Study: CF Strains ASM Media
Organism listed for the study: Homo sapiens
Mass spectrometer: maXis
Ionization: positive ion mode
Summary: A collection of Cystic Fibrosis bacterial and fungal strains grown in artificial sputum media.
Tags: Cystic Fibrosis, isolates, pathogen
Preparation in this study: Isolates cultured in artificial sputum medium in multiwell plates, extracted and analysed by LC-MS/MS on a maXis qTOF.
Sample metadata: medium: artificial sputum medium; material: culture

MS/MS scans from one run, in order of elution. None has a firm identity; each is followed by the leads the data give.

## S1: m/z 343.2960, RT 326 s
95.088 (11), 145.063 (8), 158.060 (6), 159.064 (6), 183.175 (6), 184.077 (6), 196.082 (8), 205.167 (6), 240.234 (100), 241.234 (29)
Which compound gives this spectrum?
The ion is C19H39N2O3+. Class: Carboxylic acids and derivatives. This scan alone may not settle the call.
Peak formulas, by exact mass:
- 240.234 C15H30NO+
- 183.175 C12H23O+

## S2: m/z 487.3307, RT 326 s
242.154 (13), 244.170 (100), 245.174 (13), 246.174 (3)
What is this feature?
The ion is C32H43N2O2+. This scan alone may not settle the call.
Peak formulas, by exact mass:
- 244.170 C16H22NO+
- 242.154 C16H20NO+

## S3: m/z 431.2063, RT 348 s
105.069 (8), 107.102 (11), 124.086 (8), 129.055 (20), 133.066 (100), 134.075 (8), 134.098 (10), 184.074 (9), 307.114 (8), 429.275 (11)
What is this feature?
Ion formula probably C24H31O7+.
Peak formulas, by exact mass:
- 133.066 C9H9O+
- 129.055 C6H9O3+
- 105.069 C8H9+

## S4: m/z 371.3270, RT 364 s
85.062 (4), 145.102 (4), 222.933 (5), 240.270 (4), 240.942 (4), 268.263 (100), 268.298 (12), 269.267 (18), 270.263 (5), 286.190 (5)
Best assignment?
The ion is C21H43N2O3+. This scan alone may not settle the call.
Peak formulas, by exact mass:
- 268.298 C18H38N+
- 268.263 C17H34NO+
- 240.270 C16H34N+
- 145.102 C11H13+

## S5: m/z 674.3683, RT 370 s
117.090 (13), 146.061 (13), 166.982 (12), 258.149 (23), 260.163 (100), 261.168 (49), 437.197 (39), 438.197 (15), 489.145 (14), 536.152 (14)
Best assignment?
Tentative formulas, best first: C32H56N3O10S+, score 0.12.

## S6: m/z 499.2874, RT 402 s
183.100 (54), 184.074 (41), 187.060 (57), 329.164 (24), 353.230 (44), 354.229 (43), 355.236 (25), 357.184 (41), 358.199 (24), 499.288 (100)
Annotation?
Losses from the precursor: C6H10O4 to 353.230.

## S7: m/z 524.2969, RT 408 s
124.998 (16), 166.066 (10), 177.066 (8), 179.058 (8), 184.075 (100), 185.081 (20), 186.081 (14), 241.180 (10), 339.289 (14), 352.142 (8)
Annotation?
Tentatively the lipid PC 16:1;O (C24H46NO9P, [M+H]+).
Peak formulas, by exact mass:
- 339.289 C21H39O3+
- 241.180 C14H25O3+
- 166.066 C12H8N+

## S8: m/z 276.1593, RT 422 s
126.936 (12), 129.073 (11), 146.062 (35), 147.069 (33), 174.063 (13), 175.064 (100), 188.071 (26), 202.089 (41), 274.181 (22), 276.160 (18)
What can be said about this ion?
Ion C16H22NO3+, likely [M+H]+ of C16H21NO3; structure open.
